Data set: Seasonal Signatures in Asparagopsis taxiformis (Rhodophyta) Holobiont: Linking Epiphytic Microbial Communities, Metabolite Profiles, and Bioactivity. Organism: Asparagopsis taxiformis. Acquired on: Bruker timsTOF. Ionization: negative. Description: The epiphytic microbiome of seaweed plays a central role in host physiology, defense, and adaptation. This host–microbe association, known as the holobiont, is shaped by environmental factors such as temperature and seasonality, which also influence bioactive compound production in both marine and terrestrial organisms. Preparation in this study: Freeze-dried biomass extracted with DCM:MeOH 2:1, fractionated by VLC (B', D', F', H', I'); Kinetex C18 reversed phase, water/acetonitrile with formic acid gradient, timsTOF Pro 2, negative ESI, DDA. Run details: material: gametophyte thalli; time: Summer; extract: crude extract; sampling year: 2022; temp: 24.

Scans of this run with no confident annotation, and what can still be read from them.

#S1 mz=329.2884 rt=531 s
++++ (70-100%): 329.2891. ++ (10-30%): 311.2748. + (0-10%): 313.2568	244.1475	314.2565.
Best ion formula, uncertain: C20H41OS-. A better scan would help confirm this.

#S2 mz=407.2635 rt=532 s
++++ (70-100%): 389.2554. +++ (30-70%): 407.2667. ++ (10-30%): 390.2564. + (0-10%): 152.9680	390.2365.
Best ion formula, uncertain: C20H39O8-. A better scan would help confirm this. (p = 0.79).
Assigned peaks: 152.9680 C2HO8- | 389.2554 C20H37O7- (loss of H2O) | 407.2667 C20H39O8- (precursor)

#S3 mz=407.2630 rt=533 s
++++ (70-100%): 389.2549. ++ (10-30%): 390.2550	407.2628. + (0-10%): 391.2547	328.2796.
Best ion formula, uncertain: C24H39O3S-. A better scan would help confirm this.

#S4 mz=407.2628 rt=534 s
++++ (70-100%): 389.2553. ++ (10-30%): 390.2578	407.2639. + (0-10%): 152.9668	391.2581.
Best ion formula, uncertain: C24H39O3S-. A better scan would help confirm this.

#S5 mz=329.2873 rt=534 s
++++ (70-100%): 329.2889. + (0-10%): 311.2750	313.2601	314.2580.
Best ion formula, uncertain: C20H41OS-. A better scan would help confirm this.

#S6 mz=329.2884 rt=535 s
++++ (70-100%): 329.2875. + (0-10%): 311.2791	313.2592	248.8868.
Best ion formula, uncertain: C20H41OS-. A better scan would help confirm this.

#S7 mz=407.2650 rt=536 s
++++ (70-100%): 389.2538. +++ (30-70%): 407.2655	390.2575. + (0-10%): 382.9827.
Best ion formula, uncertain: C20H39O8-. (p = 0.61).
Assigned peaks: 389.2538 C20H37O7- (loss of H2O) | 407.2655 C20H39O8- (precursor)

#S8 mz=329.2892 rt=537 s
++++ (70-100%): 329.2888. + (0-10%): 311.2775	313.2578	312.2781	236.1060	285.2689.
Best ion formula, uncertain: C20H41OS-. A better scan would help confirm this. (p = 0.79).
Assigned peaks: 311.2775 C20H39S- (loss of H2O) | 313.2578 C19H37OS- (loss of CH4) | 329.2888 C20H41OS- (precursor)

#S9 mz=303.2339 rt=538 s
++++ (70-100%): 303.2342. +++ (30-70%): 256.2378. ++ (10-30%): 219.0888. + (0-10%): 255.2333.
Best ion formula, uncertain: C20H31O2-. A better scan would help confirm this.

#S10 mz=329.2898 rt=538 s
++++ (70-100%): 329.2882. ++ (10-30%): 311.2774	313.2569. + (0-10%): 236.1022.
Best ion formula, uncertain: C20H41OS-. A better scan would help confirm this. (p = 0.79).
Assigned peaks: 311.2774 C20H39S- (loss of H2O) | 313.2569 C19H37OS- (loss of CH4) | 329.2882 C20H41OS- (precursor)

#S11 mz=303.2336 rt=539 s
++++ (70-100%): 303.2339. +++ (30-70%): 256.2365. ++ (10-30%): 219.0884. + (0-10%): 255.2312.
Best ion formula, uncertain: C20H31O2-. A better scan would help confirm this.

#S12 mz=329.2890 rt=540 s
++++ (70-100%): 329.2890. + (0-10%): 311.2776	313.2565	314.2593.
Best ion formula, uncertain: C20H41OS-. A better scan would help confirm this. (p = 0.79).
Assigned peaks: 311.2776 C20H39S- (loss of H2O) | 313.2565 C19H37OS- (loss of CH4) | 329.2890 C20H41OS- (precursor)

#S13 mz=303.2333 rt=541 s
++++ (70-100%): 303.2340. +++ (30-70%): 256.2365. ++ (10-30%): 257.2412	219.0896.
Best ion formula, uncertain: C20H31O2-. A better scan would help confirm this. Some main peaks are unassigned, so the spectrum may be mixed.

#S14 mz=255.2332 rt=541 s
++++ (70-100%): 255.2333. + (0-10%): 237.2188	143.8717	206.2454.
Likely formula C16H32O2 ([M-H]-, ion C16H31O2-).

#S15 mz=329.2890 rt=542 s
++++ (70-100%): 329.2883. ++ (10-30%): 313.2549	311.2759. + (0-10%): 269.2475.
Best ion formula, uncertain: C20H41OS-. A better scan would help confirm this.

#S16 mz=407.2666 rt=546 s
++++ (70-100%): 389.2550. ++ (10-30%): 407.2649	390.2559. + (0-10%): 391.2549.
The ion is C20H39O8-. A better scan would help confirm this. (p = 0.91).
Assigned peaks: 389.2550 C20H37O7- (loss of H2O) | 407.2649 C20H39O8- (precursor)

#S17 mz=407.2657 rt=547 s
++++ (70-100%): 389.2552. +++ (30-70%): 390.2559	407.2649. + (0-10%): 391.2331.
The ion is C20H39O8-. A better scan would help confirm this. (p = 0.91).
Assigned peaks: 389.2552 C20H37O7- (loss of H2O) | 391.2331 C19H35O8- (loss of CH4) | 407.2649 C20H39O8- (precursor)

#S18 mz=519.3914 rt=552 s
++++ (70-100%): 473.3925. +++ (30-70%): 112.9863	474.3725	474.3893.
The ion is C28H55O8-. A better scan would help confirm this.

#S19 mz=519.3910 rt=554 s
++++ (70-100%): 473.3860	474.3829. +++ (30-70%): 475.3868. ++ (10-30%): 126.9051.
Best ion formula, uncertain: C28H55O8-. A better scan would help confirm this. Some main peaks are unassigned, so the spectrum may be mixed.

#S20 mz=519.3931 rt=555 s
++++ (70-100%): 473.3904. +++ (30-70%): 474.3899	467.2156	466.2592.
The ion is C28H55O8-. A better scan would help confirm this.

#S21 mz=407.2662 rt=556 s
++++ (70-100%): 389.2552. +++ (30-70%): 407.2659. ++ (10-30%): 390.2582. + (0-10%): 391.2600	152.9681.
The ion is C20H39O8-. A better scan would help confirm this. (p = 0.91).
Assigned peaks: 152.9681 C2HO8- | 389.2552 C20H37O7- (loss of H2O) | 407.2659 C20H39O8- (precursor)

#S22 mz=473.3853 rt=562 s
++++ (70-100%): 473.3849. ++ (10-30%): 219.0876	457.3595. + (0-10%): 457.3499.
Best ion formula, uncertain: C27H53O6-. This ion alone may not settle the call.

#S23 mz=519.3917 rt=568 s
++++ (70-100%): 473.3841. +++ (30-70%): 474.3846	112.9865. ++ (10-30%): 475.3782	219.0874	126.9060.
The ion is C28H55O8-. A better scan would help confirm this. (p = 0.91).
Assigned peaks: 219.0874 C9H15O6- | 473.3841 C27H53O6- (loss of CH2O2)

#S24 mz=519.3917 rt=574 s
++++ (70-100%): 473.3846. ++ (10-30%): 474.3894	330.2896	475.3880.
The ion is C28H55O8-. A better scan would help confirm this. (p = 0.95).
Assigned peaks: 473.3846 C27H53O6- (loss of CH2O2)

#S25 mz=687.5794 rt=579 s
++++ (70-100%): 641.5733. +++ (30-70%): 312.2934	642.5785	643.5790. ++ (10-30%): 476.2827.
Likely inorganic or metal-containing ion. (p = 0.80)

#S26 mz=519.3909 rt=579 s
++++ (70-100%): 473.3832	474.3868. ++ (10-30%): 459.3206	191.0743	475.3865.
The ion is C28H55O8-. A better scan would help confirm this. Some main peaks are unassigned, so the spectrum may be mixed.

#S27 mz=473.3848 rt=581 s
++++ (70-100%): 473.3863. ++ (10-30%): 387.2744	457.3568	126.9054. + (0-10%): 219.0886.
Best ion formula, uncertain: C27H53O6-. This ion alone may not settle the call.

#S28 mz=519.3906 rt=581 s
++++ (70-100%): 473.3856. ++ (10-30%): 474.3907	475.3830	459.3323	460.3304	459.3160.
The ion is C28H55O8-. A better scan would help confirm this. (p = 0.94).
Assigned peaks: 459.3323 C25H47O7- (loss of C3H8O) | 473.3856 C27H53O6- (loss of CH2O2)

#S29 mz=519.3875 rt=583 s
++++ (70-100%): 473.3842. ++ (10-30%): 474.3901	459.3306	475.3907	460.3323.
Tentative formulas, best first: C32H55O3S- (score 0.78, explains 73%). If C32H55O3S-: fragment formulas: 473.3842 C31H53OS-, 459.3306 C29H47O2S-.

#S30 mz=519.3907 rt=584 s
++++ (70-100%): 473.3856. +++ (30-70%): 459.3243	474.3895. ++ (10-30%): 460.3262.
Best ion formula, uncertain: C28H55O8-. A better scan would help confirm this. (p = 0.83).
Assigned peaks: 473.3856 C27H53O6- (loss of CH2O2)
